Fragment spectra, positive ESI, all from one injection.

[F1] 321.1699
99.0441 22 C5H7O2+
107.0856 27 C8H11+
109.0648 31 C7H9O+
119.0854 20 C9H11+
121.1012 20
123.0805 20 C8H11O+
135.0805 21 C9H11O+
149.0961 20 C10H13O+
201.1274 19 C14H17O+
215.1424 18 C15H19O+
225.1273 20 C16H17O+ (C2H8O4 lost)
243.1374 29 C16H19O2+ (C2H6O3 lost)
257.1188 19
257.1539 25 C17H21O2+ (CH2O2 + H2O lost)
258.1127 62
261.1481 25 C16H21O3+ (C2H4O2 lost)
275.1648 25 C17H23O3+ (CH2O2 lost)
285.1490 36 C18H21O3+ (2 H2O lost)
303.1257 31
303.1598 81 C18H23O4+ (H2O lost)
304.1185 46
321.1680 100 C18H25O5+ (precursor)
ID: C18H25O5+; most likely C18H24O5 as [M+H]+. No structure assigned. RT 6.0 min.

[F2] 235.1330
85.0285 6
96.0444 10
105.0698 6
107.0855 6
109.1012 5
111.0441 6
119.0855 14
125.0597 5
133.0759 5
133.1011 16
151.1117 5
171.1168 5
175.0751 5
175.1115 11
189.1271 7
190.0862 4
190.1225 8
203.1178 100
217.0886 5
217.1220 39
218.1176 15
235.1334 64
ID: Ion formula C14H19O3+; adduct and structure open. A better scan would help confirm this. RT 5.6 min.

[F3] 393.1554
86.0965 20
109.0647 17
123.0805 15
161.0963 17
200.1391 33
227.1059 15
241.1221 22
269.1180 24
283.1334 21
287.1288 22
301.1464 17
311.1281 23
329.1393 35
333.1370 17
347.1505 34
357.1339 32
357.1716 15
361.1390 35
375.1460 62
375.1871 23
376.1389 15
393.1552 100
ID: Mass differences fit 2 H2O to 357.1339, CH2O2 to 347.1505, CH2O2 + H2O to 329.1393. Small ions: 123.0805 C8H11O+, 109.0647 C7H9O+, 86.0965 C5H12N+. Commonly read as 86.0965 (leucine or isoleucine immonium), though other structures fit. RT 4.7 min.

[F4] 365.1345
135.0804 9 C9H11O+
173.0960 10 C12H13O+
241.1210 9
245.0936 30
259.1048 9
263.1030 21 C13H15N2O4+
273.1494 11
283.1329 11
287.1016 21 C15H15N2O4+ (C2H6O3 lost)
291.0973 9 C14H15N2O5+ (C3H6O2 lost)
301.1443 14
305.1129 100 C15H17N2O5+ (C2H4O2 lost)
319.1187 11
319.1561 10
323.1234 26 C15H19N2O6+ (C2H2O lost)
329.1396 17
333.1076 21 C16H17N2O6+ (CH4O lost)
333.1458 9
347.1166 15
347.1526 25
347.1962 8
365.1331 70 C17H21N2O7+ (precursor)
ID: C17H21N2O7+; most likely C17H20N2O7 as [M+H]+. No structure assigned. A better scan would help confirm this. RT 4.5 min.

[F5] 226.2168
81.0701 1
86.0964 1
90.0550 14
95.0855 1
102.0548 1
110.0965 4 C7H12N+
121.1010 1
122.0602 1
124.0771 1
124.0843 1
133.0757 2
138.0912 1
140.0706 1
158.1176 4
166.0840 1
166.1586 1
180.0655 1
185.1148 3
208.0968 2
208.1341 1
208.2060 50 C14H26N+ (H2O lost)
226.2165 100 C14H28NO+ (precursor)
ID: C14H28NO+; most likely C14H27NO as [M+H]+. No structure assigned. RT 4.9 min.

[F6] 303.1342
81.0700 6 C6H9+
93.0700 5 C7H9+
95.0492 6 C6H7O+
95.0856 5 C7H11+
99.0441 5 C5H7O2+
107.0854 6 C8H11+
109.0649 5 C7H9O+
119.0854 5 C9H11+
123.0803 5 C8H11O+
133.1011 6
161.0962 5 C11H13O+
171.1168 5 C13H15+
179.0339 5 C9H7O4+
219.0224 75
229.1360 10
243.1127 22 C14H15N2O2+ (C2H4O2 lost)
243.1388 7
257.1290 76 C15H17N2O2+ (CH2O2 lost)
271.0728 5
285.0806 5
285.1233 100 C16H17N2O3+ (H2O lost)
285.1502 8
ID: C16H19N2O4+; most likely C16H18N2O4 as [M+H]+. No structure assigned. RT 6.0 min.
Structure candidates for C16H18N2O4 [M+H]+, most likely first: C=CC1=C(C)C(=O)NC1=CC1=C(C)C(CCC(=O)O)C(=O)N1 (0.14); C=CC1=C(C)C(=CC2=C(C)C(CCC(=O)O)C(=O)N2)NC1=O (0.08); not listed (0.78)

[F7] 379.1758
95.0492 23 C6H7O+
95.0855 24 C7H11+
107.0856 31 C8H11+
109.0648 29 C7H9O+
119.0856 23 C9H11+
121.1012 24
123.0804 23 C8H11O+
135.0804 20 C9H11O+
145.1012 21 C11H13+
161.0960 23 C11H13O+
245.1273 20
255.1374 24 C17H19O2+
269.1538 25 C18H21O2+
273.1488 20 C17H21O3+
297.1489 31 C19H21O3+ (CH6O4 lost)
301.1437 24 C18H21O4+ (C2H6O3 lost)
315.1594 43 C19H23O4+ (CH2O2 + H2O lost)
333.1702 31 C19H25O5+ (CH2O2 lost)
343.1541 44 C20H23O5+ (2 H2O lost)
361.1272 20
361.1664 72
379.1736 100 C20H27O7+ (precursor)
ID: C20H27O7+; most likely C20H26O7 as [M+H]+. No structure assigned. RT 6.0 min.

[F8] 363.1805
81.0700 16 C6H9+
93.0698 15 C7H9+
95.0855 17 C7H11+
107.0854 19 C8H11+
109.0648 16 C7H9O+
123.0803 15 C8H11O+
135.0804 16 C9H11O+
173.0960 15 C12H13O+
229.1217 15 C15H17O2+
257.1176 17 C16H17O3+
257.1538 14 C17H21O2+
281.1533 16 C19H21O2+ (CH6O4 lost)
285.1492 15 C18H21O3+ (C2H6O3 lost)
299.1287 19 C18H19O4+ (C2H8O2 lost)
299.1645 24 C19H23O3+ (CH2O2 + H2O lost)
317.1389 24 C18H21O5+ (C2H6O lost)
317.1767 17
327.1231 15
327.1595 25 C20H23O4+ (2 H2O lost)
345.1338 34
345.1722 46
363.1819 100 C20H27O6+ (precursor)
ID: C20H27O6+; most likely C20H26O6 as [M+H]+. No structure assigned. RT 5.8 min.

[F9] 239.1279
83.0856 9 C6H11+
95.0491 10 C6H7O+
99.0440 8 C5H7O2+
107.0855 14 C8H11+
109.0648 20 C7H9O+
109.1012 7 C8H13+
111.0804 9 C7H11O+
123.0804 7 C8H11O+
125.0960 9 C8H13O+
133.1011 10
135.0803 6 C9H11O+
137.0597 7 C8H9O2+
137.0960 7 C9H13O+
151.1116 8 C10H15O+ (C3H4O3 lost)
161.0960 10 C11H13O+ (C2H6O3 lost)
166.0863 9
175.1117 9 C12H15O+ (CH2O2 + H2O lost)
179.1063 16 C11H15O2+ (C2H4O2 lost)
181.0858 7 C10H13O3+ (C3H6O lost)
193.1222 15 C12H17O2+ (CH2O2 lost)
221.1170 13 C13H17O3+ (H2O lost)
239.1276 100 C13H19O4+ (precursor)
ID: C13H19O4+; most likely C13H18O4 as [M+H]+. No structure assigned. A better scan would help confirm this. RT 6.1 min.

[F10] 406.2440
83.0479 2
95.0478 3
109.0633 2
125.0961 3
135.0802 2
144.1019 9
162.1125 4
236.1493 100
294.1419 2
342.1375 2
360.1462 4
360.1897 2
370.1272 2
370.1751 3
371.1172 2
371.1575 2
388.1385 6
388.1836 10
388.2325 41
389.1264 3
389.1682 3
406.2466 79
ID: Mass differences fit H2O to 388.2325. Tentative formulas, best first: C19H36NO8+, score 0.92. Top candidate: [M+H]+ of C19H35NO8. If C19H36NO8+: peaks explained: 388.2325 C19H34NO7+, 236.1493 C10H22NO5+, 162.1125 C7H16NO3+, 144.1019 C7H14NO2+. RT 4.4 min.

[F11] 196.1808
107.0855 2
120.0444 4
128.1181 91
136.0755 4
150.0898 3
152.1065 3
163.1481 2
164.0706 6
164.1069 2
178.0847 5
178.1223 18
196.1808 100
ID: Mass differences fit C5H8 to 128.1181. Small ions: 128.1181 C6H14N3+. RT 6.0 min.

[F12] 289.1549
97.0648 1
99.0442 1
163.0742 1
201.1030 5 C12H13N2O+ (C4H8O2 lost)
229.0970 1 C13H13N2O2+ (C3H8O lost)
229.1357 1
236.1002 1
243.1122 3 C14H15N2O2+ (C2H6O lost)
243.1492 12 C15H19N2O+ (CH2O2 lost)
245.1280 2 C14H17N2O2+ (C2H4O lost)
245.1644 1
247.1085 2 C13H15N2O3+ (C3H6 lost)
254.1122 1
257.0915 1
257.1280 3 C15H17N2O2+ (CH4O lost)
261.1228 1
271.0706 1
271.1083 13
271.1443 34 C16H19N2O2+ (H2O lost)
272.0925 1
272.1271 1
289.1554 100 C16H21N2O3+ (precursor)
ID: Tentative composition C16H21N2O3+. RT 4.2 min.

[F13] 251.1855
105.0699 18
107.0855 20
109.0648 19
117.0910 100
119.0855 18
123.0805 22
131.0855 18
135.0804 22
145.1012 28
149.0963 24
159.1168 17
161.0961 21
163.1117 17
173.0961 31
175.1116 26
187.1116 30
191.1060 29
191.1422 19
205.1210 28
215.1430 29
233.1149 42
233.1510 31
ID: Small ions: 117.0910 C6H13O2+. RT 4.7 min.

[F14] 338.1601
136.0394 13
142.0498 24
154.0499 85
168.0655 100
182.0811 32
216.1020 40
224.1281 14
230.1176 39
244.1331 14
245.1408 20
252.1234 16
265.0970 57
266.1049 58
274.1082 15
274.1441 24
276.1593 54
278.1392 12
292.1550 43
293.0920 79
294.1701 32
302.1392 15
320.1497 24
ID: Mass differences fit H2O to 320.1497, CO2 to 294.1701, CH2O2 to 292.1550, CH2O2 + H2O to 274.1441. Small ions: 168.0655 C8H10NO3+, 154.0499 C7H8NO3+, 142.0498 C6H8NO3+. RT 4.1 min.

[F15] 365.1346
166.0499 5 C8H8NO3+
168.0654 3
203.0820 4
217.0986 4
227.0818 3
241.0988 4
242.0815 3
245.0924 36 C13H13N2O3+
247.1084 3
259.1084 9 C14H15N2O3+
263.1027 25 C13H15N2O4+
269.0924 4
273.0871 6 C14H13N2O4+ (C3H8O3 lost)
287.1026 23 C15H15N2O4+ (C2H6O3 lost)
289.1189 3
291.0974 11 C14H15N2O5+ (C3H6O2 lost)
305.1133 100 C15H17N2O5+ (C2H4O2 lost)
315.0981 7 C16H15N2O5+ (CH6O2 lost)
323.1238 35 C15H19N2O6+ (C2H2O lost)
333.1083 27 C16H17N2O6+ (CH4O lost)
333.1438 3
365.1331 74 C17H21N2O7+ (precursor)
ID: C17H21N2O7+; most likely C17H20N2O7 as [M+H]+. No structure assigned. RT 4.3 min.

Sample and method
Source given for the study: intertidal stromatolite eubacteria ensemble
Instrument: Q Exactive
Setting: stromatolite barrage pool
Extract: methanol (100%)
Method: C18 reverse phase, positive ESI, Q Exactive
Material: pool water (dissolved organic matter)
Site: S8
Project: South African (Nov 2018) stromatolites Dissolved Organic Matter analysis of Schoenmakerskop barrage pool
